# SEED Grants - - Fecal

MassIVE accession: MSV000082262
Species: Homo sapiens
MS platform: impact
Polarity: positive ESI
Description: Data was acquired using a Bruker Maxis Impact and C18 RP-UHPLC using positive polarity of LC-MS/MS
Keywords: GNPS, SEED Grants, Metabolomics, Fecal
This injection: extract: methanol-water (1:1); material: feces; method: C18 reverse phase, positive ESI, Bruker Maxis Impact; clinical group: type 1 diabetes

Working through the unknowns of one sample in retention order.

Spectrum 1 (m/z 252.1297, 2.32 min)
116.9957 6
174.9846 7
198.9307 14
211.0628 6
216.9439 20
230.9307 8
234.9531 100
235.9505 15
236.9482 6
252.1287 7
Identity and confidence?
Reads as inorganic or metal-containing ion.

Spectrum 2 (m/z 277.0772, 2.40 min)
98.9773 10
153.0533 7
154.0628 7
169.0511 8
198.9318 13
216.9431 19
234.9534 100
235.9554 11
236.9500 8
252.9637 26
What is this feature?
Ion formula probably C12H13N4O2S+. A better scan would help confirm this. Much of the strong signal is not assigned to this ion.

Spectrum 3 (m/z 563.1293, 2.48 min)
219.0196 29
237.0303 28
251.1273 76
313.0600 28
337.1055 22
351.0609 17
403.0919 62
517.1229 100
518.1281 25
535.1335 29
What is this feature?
Neutral losses: CO to 535.1335, CH2O2 to 517.1229.

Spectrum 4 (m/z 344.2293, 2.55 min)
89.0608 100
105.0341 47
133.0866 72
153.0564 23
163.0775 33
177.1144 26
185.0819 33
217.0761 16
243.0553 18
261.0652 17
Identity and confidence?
[M+NH4]+ of C14H30O8, probably heptaethylene glycol, OCCOCCOCCOCCOCCOCCOCCO.
Ranked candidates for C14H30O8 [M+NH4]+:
- heptaethylene glycol, OCCOCCOCCOCCOCCOCCOCCO: 0.73
- something else: 0.27
Peaks:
- 89.0608: C4H9O2+
- 105.0341: C7H5O+
- 133.0866: C6H13O3+
- 153.0564: C8H9O3+
- 163.0775: C10H11O2+
- 177.1144: C8H17O4+
- 185.0819: C9H13O4+

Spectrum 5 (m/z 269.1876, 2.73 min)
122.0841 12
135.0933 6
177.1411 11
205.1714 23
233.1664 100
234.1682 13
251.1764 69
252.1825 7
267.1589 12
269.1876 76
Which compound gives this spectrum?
Neutral losses: H2O to 251.1764, 2 H2O to 233.1664, CH2O2 + H2O to 205.1714. Ranked ion formulas (unconfirmed): C14H25N2O3+ (score 0.55, explains 74%). Top candidate: [M+H]+ of C14H24N2O3. If C14H25N2O3+: assigned ions: 251.1764 C14H23N2O2+, 233.1664 C14H21N2O+, 205.1714 C13H21N2+, 177.1411 C11H17N2+, 135.0933 C8H11N2+.

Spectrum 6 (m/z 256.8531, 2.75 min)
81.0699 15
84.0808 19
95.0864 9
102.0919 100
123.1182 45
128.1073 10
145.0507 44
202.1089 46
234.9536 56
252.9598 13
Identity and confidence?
No confident match or formula.

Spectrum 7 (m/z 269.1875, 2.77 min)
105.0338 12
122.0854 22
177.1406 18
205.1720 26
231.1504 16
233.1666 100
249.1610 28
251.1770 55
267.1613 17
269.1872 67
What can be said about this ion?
Ion formula probably C14H25N2O3+.
Peaks:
- 105.0338: C7H5O+
- 177.1406: C11H17N2+ loss of C3H8O3
- 205.1720: C13H21N2+ loss of CH2O2 + H2O
- 233.1666: C14H21N2O+ loss of 2 H2O
- 251.1770: C14H23N2O2+ loss of H2O
- 269.1872: C14H25N2O3+ precursor

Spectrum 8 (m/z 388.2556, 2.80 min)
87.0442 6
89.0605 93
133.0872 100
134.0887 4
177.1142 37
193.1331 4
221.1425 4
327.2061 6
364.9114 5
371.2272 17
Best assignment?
[M+NH4]+ of C16H34O9, probably Octaethylene glycol, OCCOCCOCCOCCOCCOCCOCCOCCO.
Ranked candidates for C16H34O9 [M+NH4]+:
- Octaethylene glycol, OCCOCCOCCOCCOCCOCCOCCOCCO: 0.88
- something else: 0.12
Peaks:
- 87.0442: C4H7O2+
- 89.0605: C4H9O2+
- 133.0872: C6H13O3+
- 177.1142: C8H17O4+
- 371.2272: C16H35O9+ loss of NH3

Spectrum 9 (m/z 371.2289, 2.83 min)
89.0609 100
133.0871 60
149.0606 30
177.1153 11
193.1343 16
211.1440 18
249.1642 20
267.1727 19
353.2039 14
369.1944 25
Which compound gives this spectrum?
[M+H]+ of C16H34O9; best candidate, uncertain: Octaethylene glycol, OCCOCCOCCOCCOCCOCCOCCOCCO. A better scan would help confirm this.
Ranked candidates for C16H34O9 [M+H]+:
- Octaethylene glycol, OCCOCCOCCOCCOCCOCCOCCOCCO: 0.64
- something else: 0.36
Peaks:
- 89.0609: C4H9O2+
- 133.0871: C6H13O3+
- 149.0606: C9H9O2+

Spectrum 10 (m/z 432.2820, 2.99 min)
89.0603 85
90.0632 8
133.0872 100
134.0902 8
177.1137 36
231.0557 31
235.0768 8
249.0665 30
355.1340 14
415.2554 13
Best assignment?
[M+NH4]+ of C18H38O10, probably Nonaethylene glycol, OCCOCCOCCOCCOCCOCCOCCOCCOCCO. Class: Organooxygen compounds.
Ranked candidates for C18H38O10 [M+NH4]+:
- Nonaethylene glycol, OCCOCCOCCOCCOCCOCCOCCOCCOCCO: 0.85
- something else: 0.15
Peaks:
- 89.0603: C4H9O2+
- 133.0872: C6H13O3+
- 177.1137: C8H17O4+
- 415.2554: C18H39O10+ loss of NH3

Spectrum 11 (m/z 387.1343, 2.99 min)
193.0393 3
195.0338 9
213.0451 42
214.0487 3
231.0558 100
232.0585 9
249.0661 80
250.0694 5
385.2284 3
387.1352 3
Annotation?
Ranked ion formulas (unconfirmed): C15H23N4O6S+ (score 0.09, explains 94%); C20H20FN2O5+ (score 0.09, explains 94%).

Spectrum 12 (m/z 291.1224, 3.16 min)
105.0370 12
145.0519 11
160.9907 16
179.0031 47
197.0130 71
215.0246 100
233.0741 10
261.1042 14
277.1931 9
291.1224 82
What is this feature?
Ion formula probably C14H20NaO5+. A better scan would help confirm this. Much of the strong signal is not assigned to this ion.

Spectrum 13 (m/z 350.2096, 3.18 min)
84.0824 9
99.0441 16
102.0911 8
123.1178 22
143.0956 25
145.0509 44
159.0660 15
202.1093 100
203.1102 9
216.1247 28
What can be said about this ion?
Ion formula probably C18H28N3O4+. This spectrum alone may not be enough to confirm it.
Peaks:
- 84.0824: C5H10N+
- 99.0441: C5H7O2+
- 102.0911: C5H12NO+
- 123.1178: C9H15+
- 145.0509: C6H9O4+
- 159.0660: C7H11O4+
- 202.1093: C9H16NO4+
- 216.1247: C10H18NO4+

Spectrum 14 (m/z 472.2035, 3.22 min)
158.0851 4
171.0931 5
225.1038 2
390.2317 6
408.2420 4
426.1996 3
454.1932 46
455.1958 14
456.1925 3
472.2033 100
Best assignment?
Neutral losses: H2O to 454.1932. Ranked ion formulas (unconfirmed): C22H36NO6P2+ (score 0.15, explains 90%).

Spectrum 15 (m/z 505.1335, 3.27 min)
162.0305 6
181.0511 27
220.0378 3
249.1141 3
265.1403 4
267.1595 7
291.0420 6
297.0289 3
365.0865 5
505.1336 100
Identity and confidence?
Ion formula probably C22H26NaO12+.
Ranked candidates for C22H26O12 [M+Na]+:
- 4-Hydroxy-2-methoxyphenol 1-O-(6-O-syringoyl)glucoside, COc1cc(O)ccc1OC1OC(COC(=O)c2cc(OC)c(O)c(OC)c2)C(O)C(O)C1O: 0.11
- COc1cc(OC2OC(COC(=O)c3cc(OC)c(O)c(OC)c3)C(O)C(O)C2O)ccc1O: 0.10
- something else: 0.79
Peaks:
- 181.0511: C9H9O4+
- 249.1141: C14H17O4+
- 505.1336: C22H26NaO12+ precursor

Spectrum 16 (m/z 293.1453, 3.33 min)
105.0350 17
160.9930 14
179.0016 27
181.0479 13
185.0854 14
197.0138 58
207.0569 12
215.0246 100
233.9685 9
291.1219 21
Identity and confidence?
Reads as metal adduct ion.

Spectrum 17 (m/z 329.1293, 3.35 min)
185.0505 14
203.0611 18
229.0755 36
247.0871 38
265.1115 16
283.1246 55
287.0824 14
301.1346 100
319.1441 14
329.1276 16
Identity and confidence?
Neutral losses: CO to 301.1346, C3H6 to 287.0824, CH2O2 to 283.1246, CH2O2 + H2O to 265.1115. Ranked ion formulas (unconfirmed): C18H18FN2O3+ (score 0.74, explains 88%); C13H21N4O4S+ (score 0.12, explains 92%). Top candidate: [M+H]+ of C18H17FN2O3. If C18H18FN2O3+: main product ions: 301.1346 C17H18FN2O2+, 287.0824 C15H12FN2O3+, 283.1246 C17H16FN2O+, 203.0611 C11H8FN2O+, 185.0505 C11H6FN2+.

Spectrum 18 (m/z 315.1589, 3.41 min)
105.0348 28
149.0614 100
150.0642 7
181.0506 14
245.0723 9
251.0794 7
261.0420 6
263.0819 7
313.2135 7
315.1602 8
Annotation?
Ion formula probably C19H23O4+.
Peaks:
- 105.0348: C7H5O+
- 149.0614: C9H9O2+
- 181.0506: C9H9O4+
- 315.1602: C19H23O4+ precursor

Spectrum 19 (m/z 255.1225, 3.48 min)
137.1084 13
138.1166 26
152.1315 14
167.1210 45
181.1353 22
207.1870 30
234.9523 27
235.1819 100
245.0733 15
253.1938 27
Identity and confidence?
Small ions: 137.1084 C8H13N2+.

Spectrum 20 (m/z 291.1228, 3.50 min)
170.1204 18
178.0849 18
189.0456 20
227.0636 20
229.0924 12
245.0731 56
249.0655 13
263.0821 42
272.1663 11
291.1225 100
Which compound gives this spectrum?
Ion formula probably C14H20NaO5+. This ion alone may not settle the call. Much of the strong signal is not assigned to this ion.

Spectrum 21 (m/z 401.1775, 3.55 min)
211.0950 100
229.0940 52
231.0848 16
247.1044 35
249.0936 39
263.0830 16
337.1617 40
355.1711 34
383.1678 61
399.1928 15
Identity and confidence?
Neutral losses: H2O to 383.1678, CH2O2 to 355.1711, CH2O2 + H2O to 337.1617.

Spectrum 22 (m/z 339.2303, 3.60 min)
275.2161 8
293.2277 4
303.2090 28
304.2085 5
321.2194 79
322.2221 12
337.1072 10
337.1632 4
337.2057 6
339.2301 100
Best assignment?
Ion C18H31N2O4+, likely [M+H]+ of C18H30N2O4; structure open.
Peaks:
- 303.2090: C18H27N2O2+ loss of 2 H2O
- 321.2194: C18H29N2O3+ loss of H2O
- 339.2301: C18H31N2O4+ precursor

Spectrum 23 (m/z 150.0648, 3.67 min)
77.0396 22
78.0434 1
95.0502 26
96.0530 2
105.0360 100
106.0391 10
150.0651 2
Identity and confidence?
Ion formula probably C7H8N3O+. A better scan would help confirm this. Much of the strong signal is not assigned to this ion.

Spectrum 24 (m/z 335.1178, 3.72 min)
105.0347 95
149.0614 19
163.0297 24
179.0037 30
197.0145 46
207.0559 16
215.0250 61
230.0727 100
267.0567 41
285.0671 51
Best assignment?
Neutral losses: C5H8 to 267.0567. Ranked ion formulas (unconfirmed): C15H19N4O3S+ (score 0.43, explains 95%).

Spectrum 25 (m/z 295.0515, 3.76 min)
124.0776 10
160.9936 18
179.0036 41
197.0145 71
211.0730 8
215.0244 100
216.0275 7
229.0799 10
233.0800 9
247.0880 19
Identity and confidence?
Reads as metal adduct ion.

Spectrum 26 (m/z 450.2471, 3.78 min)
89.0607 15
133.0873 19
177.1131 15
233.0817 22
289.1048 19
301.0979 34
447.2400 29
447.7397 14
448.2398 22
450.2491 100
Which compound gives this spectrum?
Small ions: 89.0607 C4H9O2+.

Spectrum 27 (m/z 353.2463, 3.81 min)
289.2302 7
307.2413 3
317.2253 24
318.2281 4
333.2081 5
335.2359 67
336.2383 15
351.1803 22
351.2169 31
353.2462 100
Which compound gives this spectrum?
Ion C19H33N2O4+, likely [M+H]+ of C19H32N2O4; structure open.
Peaks:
- 289.2302: C18H29N2O+ loss of CH2O2 + H2O
- 307.2413: C18H31N2O2+ loss of CH2O2
- 317.2253: C19H29N2O2+ loss of 2 H2O
- 335.2359: C19H31N2O3+ loss of H2O
- 353.2462: C19H33N2O4+ precursor

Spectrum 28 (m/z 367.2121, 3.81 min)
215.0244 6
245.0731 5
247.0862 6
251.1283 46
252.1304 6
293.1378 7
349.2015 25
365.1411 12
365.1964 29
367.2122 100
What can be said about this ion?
Ion formula probably C18H32NaO6+. A better scan would help confirm this.
Peaks:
- 251.1283: C12H20NaO4+
- 293.1378: C14H22NaO5+ loss of C4H10O
- 349.2015: C18H30NaO5+ loss of H2O
- 367.2122: C18H32NaO6+ precursor

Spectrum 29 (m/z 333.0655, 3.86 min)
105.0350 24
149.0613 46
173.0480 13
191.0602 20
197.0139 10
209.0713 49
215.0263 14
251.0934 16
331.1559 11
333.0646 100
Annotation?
Reads as inorganic or metal-containing ion. A better scan would help confirm this.

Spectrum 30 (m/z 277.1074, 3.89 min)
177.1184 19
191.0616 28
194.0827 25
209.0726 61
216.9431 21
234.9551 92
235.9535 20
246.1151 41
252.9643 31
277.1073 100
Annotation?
Reads as inorganic or metal-containing ion. A better scan would help confirm this.

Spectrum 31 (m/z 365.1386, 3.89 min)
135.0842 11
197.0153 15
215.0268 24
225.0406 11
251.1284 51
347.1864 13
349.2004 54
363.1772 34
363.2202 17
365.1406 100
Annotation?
Ion formula probably C20H22NaO5+. This ion alone may not settle the call.

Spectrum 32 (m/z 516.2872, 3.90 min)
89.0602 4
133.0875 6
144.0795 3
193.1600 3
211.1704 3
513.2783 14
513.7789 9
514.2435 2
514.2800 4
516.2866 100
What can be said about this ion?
Small ions: 89.0602 C4H9O2+.

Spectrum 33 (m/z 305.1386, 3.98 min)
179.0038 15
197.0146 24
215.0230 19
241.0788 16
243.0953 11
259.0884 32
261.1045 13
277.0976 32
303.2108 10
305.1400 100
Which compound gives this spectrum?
Not annotated.

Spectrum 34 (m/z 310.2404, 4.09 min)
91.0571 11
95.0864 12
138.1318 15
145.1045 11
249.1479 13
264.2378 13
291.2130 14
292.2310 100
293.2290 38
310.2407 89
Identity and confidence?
Composition C18H32NO3+; not identified further. A better scan would help confirm this.
